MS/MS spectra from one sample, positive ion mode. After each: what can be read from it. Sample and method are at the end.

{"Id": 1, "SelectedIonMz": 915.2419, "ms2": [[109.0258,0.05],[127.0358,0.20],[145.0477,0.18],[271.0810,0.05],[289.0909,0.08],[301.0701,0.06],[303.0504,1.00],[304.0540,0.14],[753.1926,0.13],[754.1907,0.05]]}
C39H47O25+; most likely C39H46O25 as [M+H]+. No structure assigned. RT 2.4 min.
Fragment ions: 303.0504 C15H11O7+; 301.0701 C16H13O6+; 289.0909 C12H17O8+; 271.0810 C12H15O7+

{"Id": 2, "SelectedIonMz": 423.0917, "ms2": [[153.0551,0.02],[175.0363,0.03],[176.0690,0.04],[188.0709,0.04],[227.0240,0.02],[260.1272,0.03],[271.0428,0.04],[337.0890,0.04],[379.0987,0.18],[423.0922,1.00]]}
Neutral losses: CO2 to 379.0987, C3H2O3 to 337.0890. No formula scored well. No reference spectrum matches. RT 2.5 min.

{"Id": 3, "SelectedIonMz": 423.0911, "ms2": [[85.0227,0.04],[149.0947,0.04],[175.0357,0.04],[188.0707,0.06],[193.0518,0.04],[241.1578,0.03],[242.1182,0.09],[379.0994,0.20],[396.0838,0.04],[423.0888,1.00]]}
Tentative composition C17H20NaO11+. A better scan would help confirm this. RT 2.5 min.

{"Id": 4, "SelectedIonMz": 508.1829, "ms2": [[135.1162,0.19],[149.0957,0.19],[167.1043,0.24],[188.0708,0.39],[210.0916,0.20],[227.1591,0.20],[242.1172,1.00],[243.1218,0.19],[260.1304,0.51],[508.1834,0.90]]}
C24H30NO11+; most likely C24H29NO11 as [M+H]+. No structure assigned. A better scan would help confirm this. RT 2.5 min.
Fragment ions: 508.1834 C24H30NO11+ precursor; 242.1172 C15H16NO2+; 210.0916 C14H12NO+; 188.0708 C11H10NO2+; 149.0957 C10H13O+; 135.1162 C10H15+

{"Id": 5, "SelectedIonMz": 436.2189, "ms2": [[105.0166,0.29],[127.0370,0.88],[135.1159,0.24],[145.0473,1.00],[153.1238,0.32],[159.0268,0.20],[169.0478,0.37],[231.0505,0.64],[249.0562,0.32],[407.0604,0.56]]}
Tentative composition C19H34NO10+. A better scan would help confirm this. Some main peaks are unassigned, so the spectrum may be mixed. RT 2.5 min.

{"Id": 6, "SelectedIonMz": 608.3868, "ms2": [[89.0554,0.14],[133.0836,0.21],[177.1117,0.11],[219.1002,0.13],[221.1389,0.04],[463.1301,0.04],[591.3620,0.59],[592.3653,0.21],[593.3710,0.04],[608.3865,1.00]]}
Tentative composition C26H58NO14+. A better scan would help confirm this. RT 2.5 min.

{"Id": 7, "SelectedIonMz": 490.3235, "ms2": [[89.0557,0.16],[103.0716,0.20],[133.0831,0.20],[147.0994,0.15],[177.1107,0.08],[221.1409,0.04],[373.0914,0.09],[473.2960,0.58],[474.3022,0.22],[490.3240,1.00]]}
Tentative composition C21H48NO11+. A better scan would help confirm this. RT 2.5 min.

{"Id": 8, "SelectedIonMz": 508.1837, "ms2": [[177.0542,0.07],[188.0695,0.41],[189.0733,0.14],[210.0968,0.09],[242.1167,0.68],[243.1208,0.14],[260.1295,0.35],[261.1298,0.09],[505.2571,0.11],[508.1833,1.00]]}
C24H30NO11+; most likely C24H29NO11 as [M+H]+. No structure assigned. Likely class: Quinolines and derivatives. RT 2.5 min.
Fragment ions: 508.1833 C24H30NO11+ precursor; 242.1167 C15H16NO2+; 210.0968 C7H16NO6+; 188.0695 C11H10NO2+; 177.0542 C10H9O3+

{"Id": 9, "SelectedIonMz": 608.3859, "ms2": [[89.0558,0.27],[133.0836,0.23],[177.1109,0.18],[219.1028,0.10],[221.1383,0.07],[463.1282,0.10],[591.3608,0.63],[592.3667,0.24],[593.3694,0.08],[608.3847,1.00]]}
Tentative composition C26H58NO14+. A better scan would help confirm this. RT 2.5 min.

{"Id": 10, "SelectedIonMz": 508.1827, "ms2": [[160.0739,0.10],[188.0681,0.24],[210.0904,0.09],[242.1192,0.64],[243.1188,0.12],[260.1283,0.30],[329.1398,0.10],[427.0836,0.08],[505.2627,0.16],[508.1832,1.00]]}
Composition C24H30NO11+; not identified further. A better scan would help confirm this. RT 2.5 min.

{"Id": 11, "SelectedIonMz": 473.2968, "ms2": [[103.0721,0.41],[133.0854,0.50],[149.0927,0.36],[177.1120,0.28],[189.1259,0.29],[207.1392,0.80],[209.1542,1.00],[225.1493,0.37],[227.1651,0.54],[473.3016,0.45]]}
Tentative composition C21H45O11+. A better scan would help confirm this. RT 2.6 min.

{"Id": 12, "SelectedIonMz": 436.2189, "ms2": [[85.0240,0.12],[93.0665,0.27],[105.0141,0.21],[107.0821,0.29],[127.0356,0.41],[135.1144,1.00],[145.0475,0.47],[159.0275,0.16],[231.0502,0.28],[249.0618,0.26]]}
Composition C19H34NO10+; not identified further. A better scan would help confirm this. Some main peaks are unassigned, so the spectrum may be mixed. RT 2.6 min.

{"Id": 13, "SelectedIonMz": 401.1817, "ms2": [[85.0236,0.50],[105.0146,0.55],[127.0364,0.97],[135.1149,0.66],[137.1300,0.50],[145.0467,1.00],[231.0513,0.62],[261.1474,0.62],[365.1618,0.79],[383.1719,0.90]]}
Composition C19H29O9+; not identified further. A better scan would help confirm this. Some main peaks are unassigned, so the spectrum may be mixed. RT 2.6 min.

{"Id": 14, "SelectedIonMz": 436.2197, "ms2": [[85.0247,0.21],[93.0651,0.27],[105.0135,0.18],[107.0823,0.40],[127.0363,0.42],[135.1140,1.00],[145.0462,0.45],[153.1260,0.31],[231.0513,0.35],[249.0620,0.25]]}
Composition C19H34NO10+; not identified further. A better scan would help confirm this. Some main peaks are unassigned, so the spectrum may be mixed. RT 2.6 min.

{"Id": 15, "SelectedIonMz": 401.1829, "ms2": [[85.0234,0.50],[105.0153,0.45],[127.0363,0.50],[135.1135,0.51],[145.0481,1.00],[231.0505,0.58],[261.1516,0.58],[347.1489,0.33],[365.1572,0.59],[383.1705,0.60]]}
Composition C19H29O9+; not identified further. A better scan would help confirm this. RT 2.6 min.

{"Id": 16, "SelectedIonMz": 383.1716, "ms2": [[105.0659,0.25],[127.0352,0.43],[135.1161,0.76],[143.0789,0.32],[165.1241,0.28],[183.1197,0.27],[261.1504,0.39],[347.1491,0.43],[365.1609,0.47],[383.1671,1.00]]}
Tentative composition C19H27O8+. This ion alone may not settle the call. RT 2.6 min.

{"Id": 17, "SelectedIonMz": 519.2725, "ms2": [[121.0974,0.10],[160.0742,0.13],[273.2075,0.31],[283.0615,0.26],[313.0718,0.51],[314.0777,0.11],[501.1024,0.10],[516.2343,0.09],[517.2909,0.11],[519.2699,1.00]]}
Tentative composition C27H39N2O8+. A better scan would help confirm this. RT 2.6 min.

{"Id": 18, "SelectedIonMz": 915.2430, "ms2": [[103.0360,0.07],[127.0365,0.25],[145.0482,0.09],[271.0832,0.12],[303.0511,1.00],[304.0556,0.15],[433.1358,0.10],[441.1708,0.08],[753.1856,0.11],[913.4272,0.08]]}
Tentative composition C39H47O25+. A better scan would help confirm this. RT 2.6 min.

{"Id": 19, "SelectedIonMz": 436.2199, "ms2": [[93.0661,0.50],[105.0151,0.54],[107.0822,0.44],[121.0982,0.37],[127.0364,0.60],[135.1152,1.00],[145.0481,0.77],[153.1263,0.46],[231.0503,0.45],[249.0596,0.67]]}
C19H34NO10+; most likely C19H30O10 as [M+NH4]+. No structure assigned. RT 2.6 min.

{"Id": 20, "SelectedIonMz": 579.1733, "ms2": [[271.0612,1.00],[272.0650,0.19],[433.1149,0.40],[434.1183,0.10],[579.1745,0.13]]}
Composition C27H31O14+; not identified further. A better scan would help confirm this. RT 2.6 min.

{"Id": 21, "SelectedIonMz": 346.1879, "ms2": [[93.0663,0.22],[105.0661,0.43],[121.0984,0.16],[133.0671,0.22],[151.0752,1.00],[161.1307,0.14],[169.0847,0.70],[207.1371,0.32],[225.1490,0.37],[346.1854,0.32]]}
No formula scored well. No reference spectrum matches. RT 2.6 min.

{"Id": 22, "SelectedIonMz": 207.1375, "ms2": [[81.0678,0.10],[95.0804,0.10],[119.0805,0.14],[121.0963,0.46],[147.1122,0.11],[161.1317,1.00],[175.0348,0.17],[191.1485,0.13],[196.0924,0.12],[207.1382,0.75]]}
Tentative composition C13H19O2+. RT 2.7 min.

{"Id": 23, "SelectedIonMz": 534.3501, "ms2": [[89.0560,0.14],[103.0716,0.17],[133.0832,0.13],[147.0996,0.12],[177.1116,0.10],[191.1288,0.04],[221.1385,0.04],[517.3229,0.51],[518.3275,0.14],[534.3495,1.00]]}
Tentative composition C23H52NO12+. A better scan would help confirm this. RT 2.7 min.

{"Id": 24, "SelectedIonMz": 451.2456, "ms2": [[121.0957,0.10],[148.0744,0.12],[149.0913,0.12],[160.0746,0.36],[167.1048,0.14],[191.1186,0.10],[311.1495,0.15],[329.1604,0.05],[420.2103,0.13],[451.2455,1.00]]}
Small ions: 149.0913 C5H13N2O3+, 121.0957 C4H13N2O2+. No formula scored well. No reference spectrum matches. RT 2.7 min.

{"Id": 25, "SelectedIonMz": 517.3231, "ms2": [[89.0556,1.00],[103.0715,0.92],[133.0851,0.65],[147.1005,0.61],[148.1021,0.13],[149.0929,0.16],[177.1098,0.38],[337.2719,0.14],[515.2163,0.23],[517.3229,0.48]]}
C23H49O12+; most likely C23H48O12 as [M+H]+. No structure assigned. Some main peaks are unassigned, so the spectrum may be mixed. RT 2.7 min.

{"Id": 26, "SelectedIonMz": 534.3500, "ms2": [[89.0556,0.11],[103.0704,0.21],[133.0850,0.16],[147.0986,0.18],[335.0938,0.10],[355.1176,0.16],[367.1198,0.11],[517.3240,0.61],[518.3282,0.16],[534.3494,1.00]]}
C23H52NO12+; most likely C23H48O12 as [M+NH4]+. No structure assigned. RT 2.7 min.

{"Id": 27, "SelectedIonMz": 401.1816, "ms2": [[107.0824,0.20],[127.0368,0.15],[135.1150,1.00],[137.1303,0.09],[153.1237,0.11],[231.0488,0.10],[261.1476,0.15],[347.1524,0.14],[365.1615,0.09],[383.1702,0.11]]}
Composition C19H29O9+; not identified further. A better scan would help confirm this. Some main peaks are unassigned, so the spectrum may be mixed. RT 2.7 min.

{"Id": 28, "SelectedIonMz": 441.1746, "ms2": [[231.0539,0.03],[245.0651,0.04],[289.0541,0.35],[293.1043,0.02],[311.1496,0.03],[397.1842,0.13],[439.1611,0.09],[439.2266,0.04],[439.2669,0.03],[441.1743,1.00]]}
Tentative composition C19H30NaO10+. RT 2.7 min.
Fragment ions: 441.1743 C19H30NaO10+ precursor; 397.1842 C18H30NaO8+ loss of CO2; 311.1496 C16H23O6+; 289.0541 C11H13O9+; 245.0651 C10H13O7+

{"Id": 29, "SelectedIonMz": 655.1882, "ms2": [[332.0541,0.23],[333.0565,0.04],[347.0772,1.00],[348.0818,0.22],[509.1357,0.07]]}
Composition C29H35O17+; not identified further. Likely class: Flavonoids. A better scan would help confirm this. RT 2.7 min.
Fragment ions: 347.0772 C17H15O8+

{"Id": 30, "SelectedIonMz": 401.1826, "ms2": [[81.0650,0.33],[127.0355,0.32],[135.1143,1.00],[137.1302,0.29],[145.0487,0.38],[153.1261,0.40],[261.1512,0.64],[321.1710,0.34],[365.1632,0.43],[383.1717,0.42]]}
Tentative composition C19H29O9+. A better scan would help confirm this. Some main peaks are unassigned, so the spectrum may be mixed. RT 2.7 min.

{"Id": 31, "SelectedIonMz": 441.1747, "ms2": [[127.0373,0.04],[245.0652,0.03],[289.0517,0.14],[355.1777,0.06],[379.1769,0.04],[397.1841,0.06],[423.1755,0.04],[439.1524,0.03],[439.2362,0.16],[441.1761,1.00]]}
Neutral losses: CO2 to 397.1841. No formula scored well. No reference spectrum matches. RT 2.7 min.

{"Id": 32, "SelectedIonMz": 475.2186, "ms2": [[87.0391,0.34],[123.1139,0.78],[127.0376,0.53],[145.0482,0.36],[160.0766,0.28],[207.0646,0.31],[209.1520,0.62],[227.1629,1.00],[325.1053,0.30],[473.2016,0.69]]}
C22H35O11+; most likely C22H34O11 as [M+H]+. No structure assigned. RT 2.7 min.

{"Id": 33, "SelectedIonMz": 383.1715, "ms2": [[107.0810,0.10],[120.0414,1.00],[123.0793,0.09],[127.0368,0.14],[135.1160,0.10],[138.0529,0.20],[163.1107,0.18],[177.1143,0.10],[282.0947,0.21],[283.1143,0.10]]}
Small ions: 135.1160 C10H15+. No formula scored well. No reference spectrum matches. RT 2.7 min.

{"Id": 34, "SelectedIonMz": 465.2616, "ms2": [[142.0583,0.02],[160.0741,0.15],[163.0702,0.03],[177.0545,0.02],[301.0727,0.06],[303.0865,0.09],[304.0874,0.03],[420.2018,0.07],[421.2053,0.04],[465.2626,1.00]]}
Neutral losses: C2H7N to 420.2018. No formula scored well. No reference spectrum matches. RT 2.7 min.

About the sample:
Species: Citrus sinensis
Instrument: maXis 4G
Study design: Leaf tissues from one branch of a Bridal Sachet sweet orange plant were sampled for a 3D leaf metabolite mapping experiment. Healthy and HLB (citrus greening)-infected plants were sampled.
Sample: extract: ethanol (100%); material: leaf
Dataset: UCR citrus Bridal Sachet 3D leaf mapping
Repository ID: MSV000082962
